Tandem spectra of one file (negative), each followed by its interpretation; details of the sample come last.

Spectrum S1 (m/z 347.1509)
99.044 4
133.029 18 C8H5O2-
135.045 17 C8H7O2-
161.024 86 C9H5O3-
162.027 4
179.035 8 C9H7O4-
347.151 100 precursor
Which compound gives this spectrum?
Ion C19H23O6-, likely [M-H]- of C19H24O6; structure open. Class: Cinnamic acids and derivatives. Collision energy 27.5.

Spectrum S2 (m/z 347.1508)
133.029 9 C8H5O2-
134.037 7 C8H6O2-•
135.045 48 C8H7O2-
137.024 4 C7H5O3-
161.024 22 C9H5O3-
179.035 35 C9H7O4-
347.151 100 precursor
What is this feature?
Ion C19H23O6-, likely [M-H]- of C19H24O6; structure open. Class: Cinnamic acids and derivatives. Collision energy 27.5.

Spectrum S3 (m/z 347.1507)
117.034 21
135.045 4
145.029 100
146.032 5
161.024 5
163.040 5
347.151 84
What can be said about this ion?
No formula scored well. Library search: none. Collision energy 27.5.

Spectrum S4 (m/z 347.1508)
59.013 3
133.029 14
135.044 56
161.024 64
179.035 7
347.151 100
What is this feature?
No formula scored well. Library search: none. Collision energy 27.5.

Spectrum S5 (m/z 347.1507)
133.029 17 C8H5O2-
134.037 6
135.044 54 C8H7O2-
137.024 5 C7H5O3-
161.024 73 C9H5O3-
162.027 4
178.027 3
179.035 25 C9H7O4-
347.151 100 precursor
Best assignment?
Ion C19H23O6-, likely [M-H]- of C19H24O6; structure open. Class: Cinnamic acids and derivatives. Collision energy 27.5.

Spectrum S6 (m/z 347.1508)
133.029 26 C8H5O2-
135.045 11 C8H7O2-
161.024 98 C9H5O3-
162.027 5
179.035 5 C9H7O4-
347.151 100 precursor
What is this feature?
Ion C19H23O6-, likely [M-H]- of C19H24O6; structure open. Class: Cinnamic acids and derivatives. Collision energy 27.5.

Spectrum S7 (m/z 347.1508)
133.029 14 C8H5O2-
134.037 4
135.045 19 C8H7O2-
137.024 4 C7H5O3-
161.024 58 C9H5O3-
162.027 3
179.035 13 C9H7O4-
347.151 100 precursor
What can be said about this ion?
Ion C19H23O6-, likely [M-H]- of C19H24O6; structure open. Class: Cinnamic acids and derivatives. Collision energy 27.5.

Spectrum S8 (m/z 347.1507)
97.065 2
117.034 2 C8H5O-
119.049 5 C8H7O-
133.029 11 C8H5O2-
134.037 4
135.045 43 C8H7O2-
136.048 2
137.024 3 C7H5O3-
145.029 7 C9H5O2-
161.024 45 C9H5O3-
162.027 2
163.040 4 C9H7O3-
179.035 30 C9H7O4-
347.151 100 precursor
What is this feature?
Ion C19H23O6-, likely [M-H]- of C19H24O6; structure open. Class: Cinnamic acids and derivatives. Collision energy 27.5.

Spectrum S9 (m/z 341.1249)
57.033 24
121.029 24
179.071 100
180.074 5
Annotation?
Formula candidates: C17H17N4O4- 0.43. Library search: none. Collision energy 27.5.

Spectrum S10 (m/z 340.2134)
59.013 10
71.013 6
89.023 5
94.029 14
97.065 6
107.037 17
123.081 6 C8H11O-
125.096 38 C8H13O-
134.097 4 C9H12N-
150.092 53 C9H12NO-
152.107 9 C9H14NO-
171.102 100 C9H15O3-
260.202 6 C17H26NO- (loss of CH4O4)
286.182 5 C18H24NO2- (loss of 3 H2O)
304.192 19 C18H26NO3- (loss of 2 H2O)
Best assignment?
Best ion formula, uncertain: C18H30NO5-. Collision energy 27.5.

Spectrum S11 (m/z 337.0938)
85.028 7
93.034 4
191.056 100 C7H11O6-
What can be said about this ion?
[M-H]- of C16H18O8; best candidate, uncertain: O=C(C=Cc1ccc(O)cc1)OC1CC(O)(C(=O)O)CC(O)C1O. Collision energy 27.5.
Structure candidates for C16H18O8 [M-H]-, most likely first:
  O=C(C=Cc1ccc(O)cc1)OC1CC(O)(C(=O)O)CC(O)C1O: 0.60
  O=C(C=Cc1ccc(O)cc1)OC1(C(=O)O)CC(O)C(O)C(O)C1: 0.08
  4-P-Coumaroylquinic acid, O=C(C=Cc1ccc(O)cc1)OC1C(O)CC(O)(C(=O)O)CC1O: 0.03
  not listed: 0.29

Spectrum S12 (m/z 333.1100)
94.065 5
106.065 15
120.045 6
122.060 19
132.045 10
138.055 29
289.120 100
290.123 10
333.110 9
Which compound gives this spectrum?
Neutral losses: CO2 to 289.120. No formula scored well. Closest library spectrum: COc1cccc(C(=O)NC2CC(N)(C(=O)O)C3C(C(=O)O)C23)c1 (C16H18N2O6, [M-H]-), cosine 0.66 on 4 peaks; too weak to name it. Collision energy 27.5.

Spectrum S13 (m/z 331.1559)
59.013 2
117.034 7
119.049 18
121.029 2 C7H5O2-
123.044 2
133.029 5 C8H5O2-
134.038 2
135.044 13 C8H7O2-
137.024 2 C7H5O3-
145.029 33 C9H5O2-
161.024 15 C9H5O3-
163.039 12 C9H7O3-
179.035 9 C9H7O4-
331.156 100 precursor
What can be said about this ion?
Best ion formula, uncertain: C19H23O5-. Collision energy 27.5.

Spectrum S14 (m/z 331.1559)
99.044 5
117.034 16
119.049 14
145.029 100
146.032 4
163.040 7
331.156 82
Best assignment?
Formula candidates: C20H19N4O- 0.08. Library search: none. Collision energy 27.5.

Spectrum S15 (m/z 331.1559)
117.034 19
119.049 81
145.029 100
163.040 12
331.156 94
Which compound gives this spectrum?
Formula candidates: C20H19N4O- 0.09. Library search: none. Collision energy 27.5.

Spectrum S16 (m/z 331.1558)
117.034 4
119.049 17 C8H7O-
133.029 5
134.037 5 C8H6O2-•
135.044 36 C8H7O2-
136.048 2
137.024 3 C7H5O3-
145.029 15 C9H5O2-
161.024 16 C9H5O3-
163.040 13 C9H7O3-
179.035 28 C9H7O4-
331.156 100 precursor
Best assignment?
Ion C19H23O5-, likely [M-H]- of C19H24O5; structure open. Collision energy 27.5.

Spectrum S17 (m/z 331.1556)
133.029 7 C8H5O2-
134.037 1
135.044 21 C8H7O2-
161.024 31 C9H5O3-
179.035 3 C9H7O4-
331.156 100 precursor
Which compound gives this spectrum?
Ion C19H23O5-, likely [M-H]- of C19H24O5; structure open. Collision energy 27.5.

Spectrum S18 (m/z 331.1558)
133.029 16 C8H5O2-
134.037 5 C8H6O2-•
135.045 10 C8H7O2-
137.024 4 C7H5O3-
161.024 49 C9H5O3-
162.027 2
179.034 6 C9H7O4-
331.156 100 precursor
What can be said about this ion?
Ion C19H23O5-, likely [M-H]- of C19H24O5; structure open. Collision energy 27.5.

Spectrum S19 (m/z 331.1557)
69.933 2
117.034 3 C8H5O-
119.050 3 C8H7O-
133.029 14 C8H5O2-
134.037 5
135.045 26 C8H7O2-
137.024 3 C7H5O3-
145.029 11 C9H5O2-
161.024 48 C9H5O3-
179.035 13 C9H7O4-
331.156 100 precursor
What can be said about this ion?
Ion C19H23O5-, likely [M-H]- of C19H24O5; structure open. Collision energy 27.5.

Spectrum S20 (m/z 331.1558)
133.029 10 C8H5O2-
134.037 3
135.045 26 C8H7O2-
137.023 2
161.024 45 C9H5O3-
162.027 2
179.035 4 C9H7O4-
331.156 100 precursor
What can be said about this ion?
Ion C19H23O5-, likely [M-H]- of C19H24O5; structure open. Collision energy 27.5.

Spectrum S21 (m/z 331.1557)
133.029 5 C8H5O2-
134.037 4 C8H6O2-•
135.045 26 C8H7O2-
136.048 1
137.024 2 C7H5O3-
161.024 15 C9H5O3-
179.035 16 C9H7O4-
331.156 100 precursor
What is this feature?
Ion C19H23O5-, likely [M-H]- of C19H24O5; structure open. Collision energy 27.5.

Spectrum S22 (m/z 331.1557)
133.029 12 C8H5O2-
134.037 4
135.045 5 C8H7O2-
137.024 3 C7H5O3-
161.024 49 C9H5O3-
179.035 4 C9H7O4-
331.156 100 precursor
What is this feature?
Ion C19H23O5-, likely [M-H]- of C19H24O5; structure open. Collision energy 27.5.

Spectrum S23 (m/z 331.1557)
133.029 13 C8H5O2-
135.044 8 C8H7O2-
151.112 3 C10H15O-
161.024 45 C9H5O3-
162.027 2
179.034 4 C9H7O4-
331.156 100 precursor
Which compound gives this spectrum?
Ion C19H23O5-, likely [M-H]- of C19H24O5; structure open. Collision energy 27.5.

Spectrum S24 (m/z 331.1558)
73.028 7
117.034 12 C8H5O-
119.049 42 C8H7O-
133.029 5 C8H5O2-
134.037 3
135.045 5 C8H7O2-
145.029 49 C9H5O2-
161.024 13 C9H5O3-
163.040 36 C9H7O3-
179.034 3 C9H7O4-
185.118 2 C10H17O3-
331.156 100 precursor
Identity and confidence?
Ion C19H23O5-, likely [M-H]- of C19H24O5; structure open. Collision energy 27.5.

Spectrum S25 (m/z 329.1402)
117.034 25 C8H5O-
119.049 8 C8H7O-
145.029 100 C9H5O2-
163.040 5 C9H7O3-
329.140 83 precursor
What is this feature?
Ion C19H21O5-, likely [M-H]- of C19H22O5; structure open. Class: Cinnamic acids and derivatives. Collision energy 27.5.

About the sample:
Organism listed for the study: Michelia maudiae
Instrument: Q Exactive
Study: Reference metabolome of Michelia maudiae, several tissues, redundant spectra removed
